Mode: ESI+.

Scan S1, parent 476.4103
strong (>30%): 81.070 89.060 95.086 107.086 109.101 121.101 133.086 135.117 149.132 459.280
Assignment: C30H54NO3+; most likely C30H50O3 as [M+NH4]+. No structure assigned. Estimated probability 0.80. Retention time: 1182 s.
Peak assignments: 81.070 = C6H9+; 95.086 = C7H11+; 107.086 = C8H11+; 109.101 = C8H13+; 121.101 = C9H13+; 135.117 = C10H15+; 149.132 = C11H17+

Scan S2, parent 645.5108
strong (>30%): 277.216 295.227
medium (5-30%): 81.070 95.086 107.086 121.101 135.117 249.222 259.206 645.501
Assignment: By mass alone: 135.117 C10H15+, 121.101 C9H13+, 107.086 C8H11+, 95.086 C7H11+. Retention time: 1187 s.

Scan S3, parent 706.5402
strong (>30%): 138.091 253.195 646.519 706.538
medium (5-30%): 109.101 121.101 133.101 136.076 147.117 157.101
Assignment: Best ion formula, uncertain: C45H72NO5+. Estimated probability 0.78. Retention time: 1197 s.
Peak assignments: 109.101 = C8H13+; 121.101 = C9H13+; 133.101 = C10H13+; 136.076 = C8H10NO+; 138.091 = C8H12NO+; 147.117 = C11H15+; 157.101 = C12H13+; 253.195 = C19H25+; 646.519 = C43H68NO3+ (C2H4O2 lost); 706.538 = C45H72NO5+ (precursor)

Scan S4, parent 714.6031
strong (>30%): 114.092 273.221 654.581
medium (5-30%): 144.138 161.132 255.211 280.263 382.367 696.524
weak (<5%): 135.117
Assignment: Best ion formula, uncertain: C45H80NO5+. Estimated probability 0.79. Retention time: 1224 s.
Peak assignments: 135.117 = C10H15+; 161.132 = C12H17+; 255.211 = C19H27+; 273.221 = C19H29O+; 280.263 = C18H34NO+; 382.367 = C24H48NO2+; 654.581 = C43H76NO3+ (C2H4O2 lost)

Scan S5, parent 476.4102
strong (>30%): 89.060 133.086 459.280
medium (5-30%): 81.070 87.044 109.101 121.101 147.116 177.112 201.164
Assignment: C30H54NO3+; most likely C30H50O3 as [M+NH4]+. No structure assigned. Estimated probability 0.77. Retention time: 1238 s.
Peak assignments: 81.070 = C6H9+; 87.044 = C4H7O2+; 109.101 = C8H13+; 121.101 = C9H13+; 147.116 = C11H15+; 201.164 = C15H21+

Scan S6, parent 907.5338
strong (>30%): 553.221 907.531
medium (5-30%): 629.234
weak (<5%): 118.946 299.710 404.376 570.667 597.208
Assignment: Best ion formula, uncertain: C55H72N4NaO6+. Estimated probability 0.63. Retention time: 1251 s.
Peak assignments: 553.221 = C33H30N4NaO3+; 907.531 = C55H72N4NaO6+ (precursor)
Candidates for C55H72N4O6 [M+Na]+, with the chance of each: Pheophytin-b, C=Cc1c(C)c2cc3nc(c4c5[nH]c(cc6nc(cc1[nH]2)C(C=O)=C6CC)c(C)c5C(=O)C4C(=O)OC)C(CCC(=O)OCC=C(C)CCCC(C)CCCC(C)CCCC(C)C)C3C: 0.30; something else: 0.70

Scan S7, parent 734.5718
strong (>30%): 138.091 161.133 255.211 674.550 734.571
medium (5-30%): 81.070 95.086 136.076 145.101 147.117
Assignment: Best ion formula, uncertain: C47H76NO5+. Estimated probability 0.55. Retention time: 1255 s.
Peak assignments: 81.070 = C6H9+; 95.086 = C7H11+; 136.076 = C8H10NO+; 138.091 = C8H12NO+; 145.101 = C11H13+; 147.117 = C11H15+; 161.133 = C12H17+; 255.211 = C19H27+; 674.550 = C45H72NO3+ (C2H4O2 lost); 734.571 = C47H76NO5+ (precursor)

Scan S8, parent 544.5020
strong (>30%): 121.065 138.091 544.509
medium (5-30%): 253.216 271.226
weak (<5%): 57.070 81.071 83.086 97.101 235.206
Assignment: By mass alone: 138.091 C8H12NO+, 121.065 C8H9O+. Retention time: 1257 s.

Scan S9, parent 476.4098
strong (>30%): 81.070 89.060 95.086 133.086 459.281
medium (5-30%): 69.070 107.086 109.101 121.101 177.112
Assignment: C30H54NO3+; most likely C30H50O3 as [M+NH4]+. No structure assigned. Estimated probability 0.80. Retention time: 1262 s.
Peak assignments: 69.070 = C5H9+; 81.070 = C6H9+; 95.086 = C7H11+; 107.086 = C8H11+; 109.101 = C8H13+; 121.101 = C9H13+

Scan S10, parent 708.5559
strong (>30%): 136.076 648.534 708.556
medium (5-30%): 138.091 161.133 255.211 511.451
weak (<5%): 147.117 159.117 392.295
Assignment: Mass differences fit C2H4O2 to 648.534. Ranked ion formulas (unconfirmed): C45H74NO5+ 0.83. If C45H74NO5+: assigned ions: 648.534 C43H70NO3+, 511.451 C35H59O2+, 255.211 C19H27+, 161.133 C12H17+, 159.117 C12H15+, 147.117 C11H15+. Retention time: 1286 s.

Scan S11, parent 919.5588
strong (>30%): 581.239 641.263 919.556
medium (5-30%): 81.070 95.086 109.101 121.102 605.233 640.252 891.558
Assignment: C55H75N4O8+; most likely C55H74N4O8 as [M+H]+. No structure assigned. Estimated probability 0.78. Retention time: 1289 s.
Peak assignments: 81.070 = C6H9+; 95.086 = C7H11+; 109.101 = C8H13+; 121.102 = C9H13+; 581.239 = C33H33N4O6+; 640.252 = C35H36N4O8+•; 919.556 = C55H75N4O8+ (precursor)
Candidates for C55H74N4O8 [M+H]+, with the chance of each: CCC1=C(C=O)c2cc3[nH]c(cc4nc(c5c6[nH]c(cc1n2)c(C)c6C(=O)C5C(=O)OC)C(CCC(=O)OCC=C(C)CCCC(C)CCCC(C)CCCC(C)C)C4C)c(C)c3C(O)CO (in silico): 0.12; CCC1=C(C)C2=CC3=NC(=C(C)C3=C(C)O)C=C3NC(=C4C5=NC(=CC1=N2)C(C)=C5C(=O)OC4(O)C(=O)OC)C(CCC(=O)OCC=C(C)CCCC(C)CCCC(C)CCCC(C)C)C3C: 0.06; something else: 0.82

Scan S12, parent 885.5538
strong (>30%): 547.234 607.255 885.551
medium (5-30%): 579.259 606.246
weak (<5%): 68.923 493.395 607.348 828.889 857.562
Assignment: Tentatively Pheophytin-b, C=Cc1c(C)c2cc3nc(c4c5[nH]c(cc6nc(cc1[nH]2)C(C=O)=C6CC)c(C)c5C(=O)C4C(=O)OC)C(CCC(=O)OCC=C(C)CCCC(C)CCCC(C)CCCC(C)C)C3C or a related isomer (C55H72N4O6, [M+H]+). Class: Tetrapyrroles and derivatives. Estimated probability 0.66. Retention time: 1306 s.
Peak assignments: 547.234 = C33H31N4O4+; 579.259 = C34H35N4O5+; 606.246 = C35H34N4O6+•; 607.255 = C35H35N4O6+; 607.348 = C34H47N4O6+; 885.551 = C55H73N4O6+ (precursor)
Candidates for C55H72N4O6 [M+H]+, with the chance of each: Pheophytin-b, C=Cc1c(C)c2cc3nc(c4c5[nH]c(cc6nc(cc1[nH]2)C(C=O)=C6CC)c(C)c5C(=O)C4C(=O)OC)C(CCC(=O)OCC=C(C)CCCC(C)CCCC(C)CCCC(C)C)C3C: 0.66; something else: 0.34

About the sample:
Organism or sample type: Solanum pseudoquina
Acquired on: Q Exactive Plus
Preparation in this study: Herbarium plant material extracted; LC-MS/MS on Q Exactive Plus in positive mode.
Study design: Herbarium leaf specimens from 15 Solanum species were profiled by untargeted LC-MS/MS. The design is a survey of species chemistry, with no treatment groups.
Sample: method: positive mode, Q Exactive Plus; material: herbarium plant specimen
Project: RFA Herbarium Solanum samples 2018
